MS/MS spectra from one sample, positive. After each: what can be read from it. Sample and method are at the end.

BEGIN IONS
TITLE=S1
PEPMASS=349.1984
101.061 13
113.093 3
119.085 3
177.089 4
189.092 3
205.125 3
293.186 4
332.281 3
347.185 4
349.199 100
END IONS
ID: Ion formula probably C18H30NaO5+. This scan alone may not settle the call. Retention time: 3.9 min.

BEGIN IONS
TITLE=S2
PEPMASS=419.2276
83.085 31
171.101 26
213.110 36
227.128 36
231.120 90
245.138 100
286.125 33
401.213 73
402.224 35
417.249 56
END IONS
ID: Ion formula probably C21H31N4O5+. This scan alone may not settle the call. Retention time: 3.9 min.

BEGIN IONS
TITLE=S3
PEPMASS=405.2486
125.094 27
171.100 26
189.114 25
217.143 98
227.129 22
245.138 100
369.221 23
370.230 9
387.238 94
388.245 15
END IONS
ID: Ion formula probably C20H37O8+. This scan alone may not settle the call. Retention time: 4.0 min.
Fragment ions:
  387.238 C20H35O7+ (loss of H2O)
  245.138 C12H21O5+
  217.143 C11H21O4+

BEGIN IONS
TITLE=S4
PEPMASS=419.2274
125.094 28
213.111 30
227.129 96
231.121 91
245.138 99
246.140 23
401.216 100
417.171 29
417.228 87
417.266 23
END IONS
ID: Ion formula probably C21H31N4O5+. This scan alone may not settle the call. Retention time: 3.9 min.
Fragment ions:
  401.216 C21H29N4O4+ (loss of H2O)
  245.138 C12H21O5+
  227.129 C13H15N4+
  213.111 C9H15N3O3+•

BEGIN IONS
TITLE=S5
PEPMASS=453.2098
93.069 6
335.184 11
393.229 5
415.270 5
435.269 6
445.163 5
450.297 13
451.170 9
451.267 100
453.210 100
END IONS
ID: Ion formula probably C21H34NaO9+. Another ion of the same compound would help confirm this. Much of the strong signal is not assigned to this ion. Retention time: 3.9 min.

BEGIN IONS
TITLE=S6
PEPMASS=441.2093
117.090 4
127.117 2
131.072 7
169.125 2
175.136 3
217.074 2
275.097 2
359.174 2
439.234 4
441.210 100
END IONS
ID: Ion formula C20H34NaO9+; adduct and structure open. Another ion of the same compound would help confirm this. Retention time: 4.0 min.

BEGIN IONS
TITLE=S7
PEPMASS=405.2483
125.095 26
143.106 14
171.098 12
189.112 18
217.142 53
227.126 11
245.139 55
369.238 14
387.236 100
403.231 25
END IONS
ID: Ion formula probably C20H37O8+. Retention time: 4.0 min.
Fragment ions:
  387.236 C20H35O7+ (loss of H2O)
  245.139 C12H21O5+
  189.112 C9H17O4+
  143.106 C8H15O2+
Candidates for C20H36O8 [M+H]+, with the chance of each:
  CCCCC(O)CCC(=O)OC1C(C)OC(=O)C(C)C(O)C(C)(O)C(O)C1C (in silico) (0.05)
  CCCC(CC(O)CC=O)OC(=O)CC(O)CC(CCC)OC1CC(O)CO1 (0.03)
  none of these (0.92)

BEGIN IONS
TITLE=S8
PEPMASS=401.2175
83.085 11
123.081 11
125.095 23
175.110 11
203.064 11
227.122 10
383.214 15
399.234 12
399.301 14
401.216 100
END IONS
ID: Ion formula probably C20H33O8+. This scan alone may not settle the call. Retention time: 3.9 min.

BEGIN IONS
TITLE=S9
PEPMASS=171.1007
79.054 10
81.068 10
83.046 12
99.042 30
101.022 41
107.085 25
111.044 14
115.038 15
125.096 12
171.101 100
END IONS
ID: Ion formula C9H15O3+; adduct and structure open. This scan alone may not settle the call. Retention time: 3.9 min.

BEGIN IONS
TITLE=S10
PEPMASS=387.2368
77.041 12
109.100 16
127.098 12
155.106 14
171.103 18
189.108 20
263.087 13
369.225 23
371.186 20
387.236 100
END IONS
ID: Ion formula probably C20H35O7+. This scan alone may not settle the call. Retention time: 4.0 min.

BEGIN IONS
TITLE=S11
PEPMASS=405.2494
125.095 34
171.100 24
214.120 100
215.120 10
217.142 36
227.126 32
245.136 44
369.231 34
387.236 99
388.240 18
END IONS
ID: Ion formula probably C20H37O8+. This scan alone may not settle the call. Retention time: 4.1 min.
Fragment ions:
  387.236 C20H35O7+ (loss of H2O)
  227.126 C12H19O4+
  217.142 C11H21O4+

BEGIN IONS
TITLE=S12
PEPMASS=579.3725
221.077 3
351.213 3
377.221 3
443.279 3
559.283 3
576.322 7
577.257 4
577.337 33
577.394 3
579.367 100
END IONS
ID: No annotation. Retention time: 4.1 min.

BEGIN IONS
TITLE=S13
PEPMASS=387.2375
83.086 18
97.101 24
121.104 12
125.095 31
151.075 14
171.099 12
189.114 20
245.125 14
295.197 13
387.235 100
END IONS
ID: By mass alone: 151.075 C9H11O2+, 97.101 C7H13+, 83.086 C6H11+. Retention time: 4.0 min.

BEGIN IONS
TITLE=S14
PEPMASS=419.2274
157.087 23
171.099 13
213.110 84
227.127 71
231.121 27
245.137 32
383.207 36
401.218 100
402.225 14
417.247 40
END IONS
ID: Ion formula probably C21H31N4O5+. This scan alone may not settle the call. Retention time: 4.0 min.
Fragment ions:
  402.225 C21H30N4O4+•
  401.218 C21H29N4O4+ (loss of H2O)
  383.207 C21H27N4O3+ (loss of 2 H2O)
  245.137 C12H21O5+
  231.121 C11H19O5+
  227.127 C12H19O4+
  213.110 C9H15N3O3+•

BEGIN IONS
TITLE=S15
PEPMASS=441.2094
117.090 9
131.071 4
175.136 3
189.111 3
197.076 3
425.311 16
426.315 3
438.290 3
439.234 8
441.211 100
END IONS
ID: Ion formula probably C21H30N4NaO5+. Another ion of the same compound would help confirm this. Retention time: 3.9 min.
